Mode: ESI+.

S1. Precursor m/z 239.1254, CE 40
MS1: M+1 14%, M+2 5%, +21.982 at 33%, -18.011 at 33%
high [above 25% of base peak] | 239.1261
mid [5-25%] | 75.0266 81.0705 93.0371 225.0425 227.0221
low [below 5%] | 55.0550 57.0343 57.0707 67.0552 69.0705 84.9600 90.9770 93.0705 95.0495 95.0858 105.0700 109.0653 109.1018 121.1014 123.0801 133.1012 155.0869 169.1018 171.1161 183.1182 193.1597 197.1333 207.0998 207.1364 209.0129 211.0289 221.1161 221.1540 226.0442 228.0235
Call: C11H20NaO4+; most likely C11H20O4 as [M+Na]+. No structure assigned. Retention 6.3 min.

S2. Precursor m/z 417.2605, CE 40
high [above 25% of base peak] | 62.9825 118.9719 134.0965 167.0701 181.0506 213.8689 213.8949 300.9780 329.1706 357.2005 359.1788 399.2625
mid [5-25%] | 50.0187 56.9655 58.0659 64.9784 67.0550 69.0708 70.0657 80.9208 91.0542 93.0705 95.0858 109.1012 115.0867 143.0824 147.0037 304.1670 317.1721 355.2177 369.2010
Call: Fragments with one fitting formula: 134.0965 C9H12N+, 115.0867 C5H11N2O+, 109.1012 C8H13+, 95.0858 C7H11+, 93.0705 C7H9+, 91.0542 C7H7+, 70.0657 C4H8N+, 69.0708 C5H9+, 67.0550 C5H7+, 58.0659 C3H8N+. Possible markers: 70.0657 (proline immonium). The spectrum may be mixed. Retention 6.3 min.

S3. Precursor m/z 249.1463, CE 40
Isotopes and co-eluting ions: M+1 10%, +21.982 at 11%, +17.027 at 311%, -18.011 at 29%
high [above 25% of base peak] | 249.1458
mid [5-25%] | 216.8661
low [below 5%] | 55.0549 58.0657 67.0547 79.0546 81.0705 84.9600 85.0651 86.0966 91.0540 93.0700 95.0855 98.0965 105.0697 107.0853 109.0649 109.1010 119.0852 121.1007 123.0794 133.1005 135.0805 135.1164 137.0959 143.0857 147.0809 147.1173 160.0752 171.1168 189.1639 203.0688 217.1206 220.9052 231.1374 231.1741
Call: Neutral losses: H2O to 231.1374, CH4O to 217.1206. Fragments with one fitting formula: 135.1164 C10H15+, 121.1007 C9H13+, 119.0852 C9H11+, 109.1010 C8H13+, 109.0649 C7H9O+, 107.0853 C8H11+, 98.0965 C6H12N+, 95.0855 C7H11+, 93.0700 C7H9+, 86.0966 C5H12N+, 85.0651 C5H9O+, 81.0705 C6H9+, 79.0546 C6H7+, 67.0547 C5H7+, 58.0657 C3H8N+, 55.0549 C4H7+. Possible markers: 86.0966 (leucine or isoleucine immonium). Retention 6.3 min.

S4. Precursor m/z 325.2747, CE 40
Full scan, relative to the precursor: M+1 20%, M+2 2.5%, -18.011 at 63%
high [above 25% of base peak] | 55.0549 [C4H7+] 57.0705 [C4H9+] 69.0706 [C5H9+] 81.0704 [C6H9+] 83.0862 [C6H11+] 93.0704 [C7H9+] 95.0495 [C6H7O+] 95.0860 [C7H11+] 107.0856 [C8H11+] 214.8958 300.9534 308.2655 309.1433
mid [5-25%] | 67.0550 [C5H7+] 70.0739 82.0738 84.0893 94.0736 96.0894 105.0703 [C8H9+] 109.0648 [C7H9O+] 109.1011 [C8H13+] 110.0685 110.1048 111.0809 [C7H11O+] 121.1015 [C9H13+] 123.1170 [C9H15+] 124.1203 127.0753 [C7H11O2+] 135.1170 [C10H15+] 136.1201 145.1010 [C11H13+] 149.1326 [C11H17+] 290.2553 294.2051 313.2047
Call: Ion formula C20H37O3+; adduct and structure open. This scan alone may not settle the call. Retention 6.3 min.

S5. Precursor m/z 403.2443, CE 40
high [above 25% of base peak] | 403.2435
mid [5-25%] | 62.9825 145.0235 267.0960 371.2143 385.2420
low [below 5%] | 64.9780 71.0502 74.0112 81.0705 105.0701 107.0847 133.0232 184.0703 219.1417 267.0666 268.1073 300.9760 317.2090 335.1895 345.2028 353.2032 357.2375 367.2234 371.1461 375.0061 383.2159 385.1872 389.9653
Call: Fragments with one fitting formula: 105.0701 C8H9+, 81.0705 C6H9+. The spectrum may be mixed. Retention 6.3 min.

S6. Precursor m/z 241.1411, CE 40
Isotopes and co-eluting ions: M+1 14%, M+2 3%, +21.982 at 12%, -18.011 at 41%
high [above 25% of base peak] | 209.1150 [C10H18NaO3+] 241.1405 [precursor]
mid [5-25%] | 75.0267 93.0372
low [below 5%] | 58.0657 181.0495 210.1181 227.0216 229.0012
Call: C11H22NaO4+; most likely C11H22O4 as [M+Na]+. No structure assigned. Retention 6.3 min.

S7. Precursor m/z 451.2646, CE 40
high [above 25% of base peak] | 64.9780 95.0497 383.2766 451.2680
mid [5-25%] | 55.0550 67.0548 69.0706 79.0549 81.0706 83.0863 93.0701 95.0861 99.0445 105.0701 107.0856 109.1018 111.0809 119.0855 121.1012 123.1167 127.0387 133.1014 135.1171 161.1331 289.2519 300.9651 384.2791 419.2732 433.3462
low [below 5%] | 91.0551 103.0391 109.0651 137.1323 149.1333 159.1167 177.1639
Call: Fragments with one fitting formula: 161.1331 C12H17+, 135.1171 C10H15+, 133.1014 C10H13+, 123.1167 C9H15+, 121.1012 C9H13+, 119.0855 C9H11+, 111.0809 C7H11O+, 109.1018 C8H13+, 107.0856 C8H11+, 105.0701 C8H9+, 99.0445 C5H7O2+, 95.0861 C7H11+, 95.0497 C6H7O+, 93.0701 C7H9+, 83.0863 C6H11+, 81.0706 C6H9+, 79.0549 C6H7+, 69.0706 C5H9+, 67.0548 C5H7+, 55.0550 C4H7+. Formula candidates: C20H39N2O9+ (81% of fragment height). The spectrum may be mixed. Retention 6.3 min.

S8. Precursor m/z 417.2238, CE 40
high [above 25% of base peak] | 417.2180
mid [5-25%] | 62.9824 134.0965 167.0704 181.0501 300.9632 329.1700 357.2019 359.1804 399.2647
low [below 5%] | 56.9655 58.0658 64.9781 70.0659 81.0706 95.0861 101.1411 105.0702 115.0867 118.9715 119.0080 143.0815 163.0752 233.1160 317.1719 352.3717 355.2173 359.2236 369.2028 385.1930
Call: Fragments with one fitting formula: 143.0815 C6H11N2O2+, 134.0965 C9H12N+, 115.0867 C5H11N2O+, 105.0702 C8H9+, 95.0861 C7H11+, 81.0706 C6H9+, 70.0659 C4H8N+, 58.0658 C3H8N+. Possible markers: 70.0659 (proline immonium). The spectrum may be mixed. Retention 6.3 min.

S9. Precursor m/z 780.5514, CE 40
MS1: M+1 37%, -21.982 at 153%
high [above 25% of base peak] | 81.0704 [C6H9+] 86.0970 [C5H12N+] 146.9818 [C2H5NaO4P+] 597.4855 721.4796 [C39H71NaO8P+] 780.5530 [precursor]
mid [5-25%] | 55.0550 [C4H7+] 57.0706 [C4H9+] 67.0549 [C5H7+] 69.0706 [C5H9+] 71.0738 71.0860 [C5H11+] 95.0859 [C7H11+] 97.1018 [C7H13+] 109.1016 [C8H13+] 115.8623 125.0006 184.0740 300.9601 549.0562 598.4863 655.2144 722.4777 [C38H70NNaO8P+]
Call: C42H80NNaO8P+; most likely C42H80NO8P as [M+Na]+. No structure assigned. Class: Glycerophospholipids. Retention 6.3 min.

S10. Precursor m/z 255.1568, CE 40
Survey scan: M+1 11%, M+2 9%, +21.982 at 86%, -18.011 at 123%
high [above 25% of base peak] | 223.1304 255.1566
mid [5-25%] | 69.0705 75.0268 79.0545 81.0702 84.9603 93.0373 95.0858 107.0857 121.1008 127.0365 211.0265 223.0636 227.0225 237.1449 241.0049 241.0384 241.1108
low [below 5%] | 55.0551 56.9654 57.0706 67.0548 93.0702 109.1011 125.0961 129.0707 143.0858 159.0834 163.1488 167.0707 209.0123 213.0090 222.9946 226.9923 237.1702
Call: Ion formula C12H24NaO4+; adduct and structure open. This ion alone may not settle the call. Retention 6.3 min.

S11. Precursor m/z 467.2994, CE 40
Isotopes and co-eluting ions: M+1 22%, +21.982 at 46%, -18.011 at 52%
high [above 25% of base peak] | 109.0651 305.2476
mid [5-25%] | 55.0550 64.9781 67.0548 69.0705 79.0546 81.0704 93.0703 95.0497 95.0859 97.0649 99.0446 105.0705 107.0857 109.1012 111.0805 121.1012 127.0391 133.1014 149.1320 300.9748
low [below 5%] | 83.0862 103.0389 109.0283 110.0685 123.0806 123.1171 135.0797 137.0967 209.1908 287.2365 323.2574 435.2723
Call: Neutral losses: C6H10O5 to 305.2476. Formula candidates: C26H43O7+ (89% of fragment height). Top candidate: [M+H]+ of C26H42O7. Assuming C26H43O7+: assigned ions: 323.2574 C20H35O3+, 305.2476 C20H33O2+, 287.2365 C20H31O+, 209.1908 C14H25O+, 149.1320 C11H17+, 133.1014 C10H13+, 127.0391 C6H7O3+, 123.1171 C9H15+, 121.1012 C9H13+, 111.0805 C7H11O+, 109.1012 C8H13+, 109.0651 C7H9O+, 109.0283 C6H5O2+, 107.0857 C8H11+, 105.0705 C8H9+, 103.0389 C4H7O3+, 99.0446 C5H7O2+, 97.0649 C6H9O+, 95.0859 C7H11+, 95.0497 C6H7O+, 93.0703 C7H9+, 83.0862 C6H11+, 81.0704 C6H9+, 79.0546 C6H7+, 69.0705 C5H9+, 67.0548 C5H7+, 55.0550 C4H7+. Retention 6.3 min.

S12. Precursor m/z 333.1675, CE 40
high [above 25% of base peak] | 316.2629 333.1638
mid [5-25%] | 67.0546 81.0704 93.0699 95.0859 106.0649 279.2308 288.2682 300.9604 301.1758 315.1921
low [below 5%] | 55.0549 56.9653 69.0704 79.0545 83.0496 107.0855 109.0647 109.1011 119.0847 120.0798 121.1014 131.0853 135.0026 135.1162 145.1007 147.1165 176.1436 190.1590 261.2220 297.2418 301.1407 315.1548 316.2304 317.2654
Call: C17H26NaO5+; most likely C17H26O5 as [M+Na]+. No structure assigned. The spectrum may be mixed. Retention 6.3 min.

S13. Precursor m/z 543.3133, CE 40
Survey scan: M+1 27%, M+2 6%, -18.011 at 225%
high [above 25% of base peak] | 543.3133 [precursor]
mid [5-25%] | 363.2509 [C20H36NaO4+] 381.2627 [C20H38NaO5+]
low [below 5%] | 56.9655 64.9782 109.0645 [C7H9O+] 183.0702 185.0421 [C6H10NaO5+] 203.0523 [C6H12NaO6+] 231.1272 253.1487 255.1275 257.1417 271.1576 293.2091 [C16H30NaO3+] 300.9644 337.2037 339.2213 341.1998 355.2149 357.2319 367.2159 399.2706 413.2587 441.2525 463.3036 [C25H44NaO6+] 481.3155 [C25H46NaO7+] 483.2651 499.3232 [C25H48NaO8+] 525.3032 [C26H46NaO9+]
Call: C26H48NaO10+; most likely C26H48O10 as [M+Na]+. No structure assigned. This scan alone may not settle the call. Retention 6.3 min.

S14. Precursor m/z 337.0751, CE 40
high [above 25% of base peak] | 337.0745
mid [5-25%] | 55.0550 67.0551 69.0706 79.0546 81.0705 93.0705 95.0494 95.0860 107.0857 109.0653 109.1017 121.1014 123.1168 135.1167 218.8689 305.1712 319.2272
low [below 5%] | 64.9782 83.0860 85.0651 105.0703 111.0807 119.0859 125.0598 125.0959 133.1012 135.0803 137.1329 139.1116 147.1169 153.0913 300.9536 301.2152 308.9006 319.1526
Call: Fragments with one fitting formula: 147.1169 C11H15+, 135.1167 C10H15+, 133.1012 C10H13+, 123.1168 C9H15+, 121.1014 C9H13+, 119.0859 C9H11+, 111.0807 C7H11O+, 109.1017 C8H13+, 109.0653 C7H9O+, 107.0857 C8H11+, 105.0703 C8H9+, 95.0860 C7H11+, 95.0494 C6H7O+, 93.0705 C7H9+, 85.0651 C5H9O+, 83.0860 C6H11+, 81.0705 C6H9+, 79.0546 C6H7+, 69.0706 C5H9+, 67.0551 C5H7+, 55.0550 C4H7+. Formula candidates: C18H19Cl2O2+ (77% of fragment height); C12H17O11+ (77% of fragment height). The spectrum may be mixed. Retention 6.3 min.

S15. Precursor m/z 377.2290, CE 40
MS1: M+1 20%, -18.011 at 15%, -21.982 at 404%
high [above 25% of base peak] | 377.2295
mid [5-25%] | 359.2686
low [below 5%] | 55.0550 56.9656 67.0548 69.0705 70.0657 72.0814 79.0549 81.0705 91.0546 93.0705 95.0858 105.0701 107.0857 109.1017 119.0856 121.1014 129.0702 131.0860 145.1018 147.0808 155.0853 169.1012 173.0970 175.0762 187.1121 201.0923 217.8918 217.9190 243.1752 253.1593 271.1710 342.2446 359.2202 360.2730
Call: Tentative composition C20H34NaO5+. Retention 6.3 min.

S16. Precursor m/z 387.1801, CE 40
high [above 25% of base peak] | 105.0701 [C8H9+]
low [below 5%] | 106.0735 300.9753
Call: Tentatively Cc1ccc(C2OC3COC(c4ccc(C)cc4)OC3C(C(O)CO)O2)cc1 (C22H26O6, [M+H]+). The spectrum may be mixed. Retention 6.3 min.
Ranked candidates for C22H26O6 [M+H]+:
0.58 Cc1ccc(C2OC3COC(c4ccc(C)cc4)OC3C(C(O)CO)O2)cc1
0.42 not listed

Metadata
Sample origin: Triticum aestivum
MS platform: Thermo Q Exactive HF-X Orbitrap
Run details: method: positive polarity, C18; material: grain; extract: 80% methanol; strain: Zhengmai 7698; chromatography: Reversed phase; Thermo Hypersil GOLD C18 (100 x 2.1mm, 1.9um); sample source: wheat grains
Title: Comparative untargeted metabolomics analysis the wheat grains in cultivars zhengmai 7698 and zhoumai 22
